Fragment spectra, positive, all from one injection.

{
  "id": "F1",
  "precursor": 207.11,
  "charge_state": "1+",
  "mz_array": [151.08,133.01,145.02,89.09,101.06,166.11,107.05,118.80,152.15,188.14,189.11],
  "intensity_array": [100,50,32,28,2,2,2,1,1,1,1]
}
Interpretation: Ion formula probably C11H15N2O2+. The call may need more than this one scan. Elutes at 15.7 min. Energy setting: 35.

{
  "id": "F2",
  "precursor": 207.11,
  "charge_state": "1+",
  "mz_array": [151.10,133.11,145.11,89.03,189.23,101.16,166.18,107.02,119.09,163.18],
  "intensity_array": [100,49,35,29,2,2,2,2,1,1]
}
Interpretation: Ion formula probably C11H15N2O2+. The call may need more than this one scan. Elutes at 15.7 min. Energy setting: 35.

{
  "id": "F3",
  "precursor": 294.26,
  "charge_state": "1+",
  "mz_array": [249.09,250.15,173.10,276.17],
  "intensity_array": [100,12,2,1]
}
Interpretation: Ion formula probably C15H36NO4+. The call may need more than this one scan. Elutes at 20.5 min. Energy setting: 35.

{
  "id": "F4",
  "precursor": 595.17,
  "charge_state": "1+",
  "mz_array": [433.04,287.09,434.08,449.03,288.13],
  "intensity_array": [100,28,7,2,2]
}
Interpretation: Ion formula probably C27H31O15+. The call may need more than this one scan. Elutes at 22.8 min. Energy setting: 35.

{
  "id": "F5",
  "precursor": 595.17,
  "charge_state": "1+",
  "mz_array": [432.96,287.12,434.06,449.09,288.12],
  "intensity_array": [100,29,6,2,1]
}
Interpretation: Ion formula probably C27H31O15+. The call may need more than this one scan. Elutes at 22.8 min. Energy setting: 35.

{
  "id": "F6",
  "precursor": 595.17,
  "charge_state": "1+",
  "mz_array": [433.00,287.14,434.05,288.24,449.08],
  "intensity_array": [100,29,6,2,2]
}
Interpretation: Ion formula probably C27H31O15+. The call may need more than this one scan. Elutes at 22.8 min. Energy setting: 35.

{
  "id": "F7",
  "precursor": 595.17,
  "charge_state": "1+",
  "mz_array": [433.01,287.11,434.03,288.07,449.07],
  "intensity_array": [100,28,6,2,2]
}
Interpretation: Ion formula probably C27H31O15+. The call may need more than this one scan. Elutes at 22.8 min. Energy setting: 35.

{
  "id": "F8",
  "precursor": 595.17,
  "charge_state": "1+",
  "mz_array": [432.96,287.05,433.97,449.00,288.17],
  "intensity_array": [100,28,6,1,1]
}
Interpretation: Ion formula probably C27H31O15+. The call may need more than this one scan. Elutes at 22.9 min. Energy setting: 35.

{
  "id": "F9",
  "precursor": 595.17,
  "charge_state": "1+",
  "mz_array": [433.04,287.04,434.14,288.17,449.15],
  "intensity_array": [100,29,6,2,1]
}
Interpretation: Ion formula probably C27H31O15+. The call may need more than this one scan. Elutes at 22.9 min. Energy setting: 35.

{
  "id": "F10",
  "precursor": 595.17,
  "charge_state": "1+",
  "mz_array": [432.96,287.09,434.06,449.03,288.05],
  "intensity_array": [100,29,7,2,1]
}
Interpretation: Ion formula probably C27H31O15+. The call may need more than this one scan. Elutes at 22.9 min. Energy setting: 35.

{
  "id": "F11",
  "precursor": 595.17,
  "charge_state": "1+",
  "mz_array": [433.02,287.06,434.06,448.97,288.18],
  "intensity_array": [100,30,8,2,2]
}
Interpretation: Ion formula probably C27H31O15+. The call may need more than this one scan. Elutes at 22.9 min. Energy setting: 35.

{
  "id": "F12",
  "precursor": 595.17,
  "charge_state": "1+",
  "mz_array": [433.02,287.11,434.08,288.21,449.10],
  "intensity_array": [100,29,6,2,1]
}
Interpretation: Ion formula probably C27H31O15+. The call may need more than this one scan. Elutes at 22.9 min. Energy setting: 35.

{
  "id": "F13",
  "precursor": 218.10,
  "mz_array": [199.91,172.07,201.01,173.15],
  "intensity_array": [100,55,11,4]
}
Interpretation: Ion formula probably C9H16NO5+. The call may need more than this one scan. Elutes at 23.3 min. Energy setting: 35.

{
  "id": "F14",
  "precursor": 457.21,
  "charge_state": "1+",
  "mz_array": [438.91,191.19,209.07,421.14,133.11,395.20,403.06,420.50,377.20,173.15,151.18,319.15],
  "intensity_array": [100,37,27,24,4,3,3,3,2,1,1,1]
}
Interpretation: Ion formula probably C22H33O10+. The call may need more than this one scan. Elutes at 27.9 min. Energy setting: 35.

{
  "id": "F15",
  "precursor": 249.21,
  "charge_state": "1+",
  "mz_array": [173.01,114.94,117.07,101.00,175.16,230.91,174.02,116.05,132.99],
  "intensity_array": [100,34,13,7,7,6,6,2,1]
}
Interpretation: Ion formula probably C13H29O4+. The call may need more than this one scan. Elutes at 35.9 min. Energy setting: 35.

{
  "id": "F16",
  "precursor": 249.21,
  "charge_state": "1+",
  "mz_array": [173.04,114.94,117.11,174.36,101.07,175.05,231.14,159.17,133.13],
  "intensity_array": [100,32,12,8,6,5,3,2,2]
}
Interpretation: Ion formula probably C13H29O4+. The call may need more than this one scan. Elutes at 36.0 min. Energy setting: 35.

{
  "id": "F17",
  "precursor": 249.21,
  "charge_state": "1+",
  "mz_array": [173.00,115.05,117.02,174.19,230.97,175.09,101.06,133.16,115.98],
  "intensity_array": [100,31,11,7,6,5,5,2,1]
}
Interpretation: Ion formula probably C13H29O4+. The call may need more than this one scan. Elutes at 36.0 min. Energy setting: 35.

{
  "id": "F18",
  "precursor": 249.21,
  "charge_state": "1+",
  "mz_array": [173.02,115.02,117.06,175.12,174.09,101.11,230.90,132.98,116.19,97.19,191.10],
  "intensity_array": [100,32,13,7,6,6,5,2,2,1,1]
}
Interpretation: Ion formula probably C13H29O4+. The call may need more than this one scan. Elutes at 36.0 min. Energy setting: 35.

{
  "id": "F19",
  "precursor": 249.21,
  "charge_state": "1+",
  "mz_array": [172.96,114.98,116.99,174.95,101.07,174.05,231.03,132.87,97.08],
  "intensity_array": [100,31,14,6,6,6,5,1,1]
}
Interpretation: Ion formula probably C13H29O4+. The call may need more than this one scan. Elutes at 36.0 min. Energy setting: 35.

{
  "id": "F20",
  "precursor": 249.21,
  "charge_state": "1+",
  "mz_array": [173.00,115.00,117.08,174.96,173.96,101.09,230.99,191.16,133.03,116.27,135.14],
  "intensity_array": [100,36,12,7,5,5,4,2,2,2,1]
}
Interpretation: Ion formula probably C13H29O4+. The call may need more than this one scan. Elutes at 36.0 min. Energy setting: 35.

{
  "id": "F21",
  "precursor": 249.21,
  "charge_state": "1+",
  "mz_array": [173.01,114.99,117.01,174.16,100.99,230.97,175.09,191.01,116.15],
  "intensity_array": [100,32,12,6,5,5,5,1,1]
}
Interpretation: Ion formula probably C13H29O4+. The call may need more than this one scan. Elutes at 36.1 min. Energy setting: 35.

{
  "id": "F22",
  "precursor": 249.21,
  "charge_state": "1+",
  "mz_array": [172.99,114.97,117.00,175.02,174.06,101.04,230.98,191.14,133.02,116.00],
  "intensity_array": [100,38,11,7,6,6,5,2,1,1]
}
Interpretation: Ion formula probably C13H29O4+. The call may need more than this one scan. Elutes at 36.1 min. Energy setting: 35.

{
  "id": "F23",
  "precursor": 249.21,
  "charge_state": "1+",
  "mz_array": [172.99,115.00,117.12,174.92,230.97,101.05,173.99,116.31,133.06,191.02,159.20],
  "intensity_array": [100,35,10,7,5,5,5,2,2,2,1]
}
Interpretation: Ion formula probably C13H29O4+. The call may need more than this one scan. Elutes at 36.1 min. Energy setting: 35.

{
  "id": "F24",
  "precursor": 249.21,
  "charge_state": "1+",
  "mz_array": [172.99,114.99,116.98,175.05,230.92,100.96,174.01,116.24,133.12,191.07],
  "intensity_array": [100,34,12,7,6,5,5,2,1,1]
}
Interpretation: Ion formula probably C13H29O4+. The call may need more than this one scan. Elutes at 36.2 min. Energy setting: 35.

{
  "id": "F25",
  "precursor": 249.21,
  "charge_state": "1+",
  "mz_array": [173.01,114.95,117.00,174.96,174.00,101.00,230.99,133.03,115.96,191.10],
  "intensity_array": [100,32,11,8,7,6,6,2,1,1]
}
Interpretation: Ion formula probably C13H29O4+. The call may need more than this one scan. Elutes at 36.3 min. Energy setting: 35.

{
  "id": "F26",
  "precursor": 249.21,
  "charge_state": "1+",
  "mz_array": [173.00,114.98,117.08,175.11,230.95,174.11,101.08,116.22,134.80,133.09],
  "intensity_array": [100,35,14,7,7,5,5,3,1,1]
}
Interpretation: Ion formula probably C13H29O4+. The call may need more than this one scan. Elutes at 36.3 min. Energy setting: 35.

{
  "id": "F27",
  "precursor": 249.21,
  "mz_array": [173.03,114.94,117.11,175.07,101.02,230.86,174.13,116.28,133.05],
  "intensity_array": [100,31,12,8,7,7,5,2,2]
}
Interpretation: Ion formula probably C13H29O4+. The call may need more than this one scan. Elutes at 36.3 min. Energy setting: 35.

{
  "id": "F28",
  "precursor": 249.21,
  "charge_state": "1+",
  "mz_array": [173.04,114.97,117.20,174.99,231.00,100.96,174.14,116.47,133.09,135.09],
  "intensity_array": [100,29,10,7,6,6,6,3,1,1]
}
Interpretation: Ion formula probably C13H29O4+. The call may need more than this one scan. Elutes at 36.3 min. Energy setting: 35.

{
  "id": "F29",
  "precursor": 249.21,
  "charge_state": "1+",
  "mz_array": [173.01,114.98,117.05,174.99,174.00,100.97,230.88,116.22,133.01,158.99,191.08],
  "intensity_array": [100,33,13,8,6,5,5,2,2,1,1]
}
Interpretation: Ion formula probably C13H29O4+. The call may need more than this one scan. Elutes at 36.4 min. Energy setting: 35.

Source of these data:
Organism listed for the study: Arabidopsis thaliana
MS platform: LTQ-FT (Thermo Fisher Scientific)
Sample: tissue: culture cell; organism: Arabidopsis thaliana; ecotype: T87
Dataset: Arabidopsis thaliana T87 culture cell metabolite analysis
